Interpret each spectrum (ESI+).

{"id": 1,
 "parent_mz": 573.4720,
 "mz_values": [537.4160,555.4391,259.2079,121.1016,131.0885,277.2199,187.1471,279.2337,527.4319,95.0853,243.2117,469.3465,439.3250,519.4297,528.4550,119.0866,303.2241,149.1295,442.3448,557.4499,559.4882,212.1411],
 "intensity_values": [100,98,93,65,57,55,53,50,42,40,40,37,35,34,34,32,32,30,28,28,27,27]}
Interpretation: Fragments with one fitting formula: 121.1016 C9H13+, 95.0853 C7H11+. Elutes at 8.5 min.

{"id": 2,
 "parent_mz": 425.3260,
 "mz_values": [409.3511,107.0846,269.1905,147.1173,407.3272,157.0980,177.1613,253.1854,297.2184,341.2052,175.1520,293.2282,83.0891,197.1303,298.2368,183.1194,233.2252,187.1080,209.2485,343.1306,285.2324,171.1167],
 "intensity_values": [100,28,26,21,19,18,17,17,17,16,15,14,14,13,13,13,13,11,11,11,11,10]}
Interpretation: Fragments with one fitting formula: 171.1167 C13H15+, 147.1173 C11H15+. Elutes at 8.5 min.

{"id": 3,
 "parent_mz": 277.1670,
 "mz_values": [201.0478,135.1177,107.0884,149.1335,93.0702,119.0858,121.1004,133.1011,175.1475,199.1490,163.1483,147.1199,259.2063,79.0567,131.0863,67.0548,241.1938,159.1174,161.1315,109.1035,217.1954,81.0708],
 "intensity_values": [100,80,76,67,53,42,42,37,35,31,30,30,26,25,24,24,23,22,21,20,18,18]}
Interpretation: Fragments with one fitting formula: 159.1174 C12H15+, 149.1335 C11H17+, 135.1177 C10H15+, 133.1011 C10H13+, 131.0863 C10H11+, 119.0858 C9H11+, 93.0702 C7H9+, 67.0548 C5H7+. Elutes at 8.6 min.

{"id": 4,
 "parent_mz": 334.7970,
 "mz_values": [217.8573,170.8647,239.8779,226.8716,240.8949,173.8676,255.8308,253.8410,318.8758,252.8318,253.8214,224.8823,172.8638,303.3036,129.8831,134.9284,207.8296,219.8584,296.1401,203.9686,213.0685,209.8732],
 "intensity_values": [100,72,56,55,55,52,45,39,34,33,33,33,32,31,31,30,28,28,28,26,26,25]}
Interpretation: Likely inorganic or metal-containing ion. Estimated probability 0.65. Elutes at 8.8 min.

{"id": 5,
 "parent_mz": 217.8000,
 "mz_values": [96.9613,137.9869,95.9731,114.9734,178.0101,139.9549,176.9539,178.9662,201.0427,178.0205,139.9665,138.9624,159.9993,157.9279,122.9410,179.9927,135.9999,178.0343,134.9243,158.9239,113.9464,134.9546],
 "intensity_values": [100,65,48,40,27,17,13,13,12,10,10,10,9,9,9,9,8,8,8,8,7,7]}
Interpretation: Likely inorganic or metal-containing ion. Estimated probability 0.65. Elutes at 8.9 min.

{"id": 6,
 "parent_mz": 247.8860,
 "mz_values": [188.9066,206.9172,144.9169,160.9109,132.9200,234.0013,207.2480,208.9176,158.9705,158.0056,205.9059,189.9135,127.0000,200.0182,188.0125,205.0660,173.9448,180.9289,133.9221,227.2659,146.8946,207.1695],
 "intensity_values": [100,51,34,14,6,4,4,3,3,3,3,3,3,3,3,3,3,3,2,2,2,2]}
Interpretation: Likely inorganic or metal-containing ion. Estimated probability 0.80. Elutes at 8.9 min.

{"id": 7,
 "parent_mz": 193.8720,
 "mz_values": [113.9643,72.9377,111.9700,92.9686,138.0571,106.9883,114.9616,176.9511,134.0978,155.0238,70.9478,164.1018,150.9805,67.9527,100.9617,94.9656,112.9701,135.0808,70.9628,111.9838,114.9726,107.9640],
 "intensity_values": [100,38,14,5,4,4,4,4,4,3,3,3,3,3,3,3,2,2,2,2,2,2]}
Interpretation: Likely inorganic or metal-containing ion. Estimated probability 0.65. Elutes at 8.9 min.

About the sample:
Organism: Lecanicillium psalliotae
MS platform: Xevo TQ MS
Study design: Pure cultures of the hyperparasitic fungus Lecanicillium psalliotae were grown on different solid substrates (oats, brown rice, white rice, coffee) to compare their metabolite profiles. Runs include blanks and a pooled QC.
This injection: medium: oats; strain: H35
Dataset: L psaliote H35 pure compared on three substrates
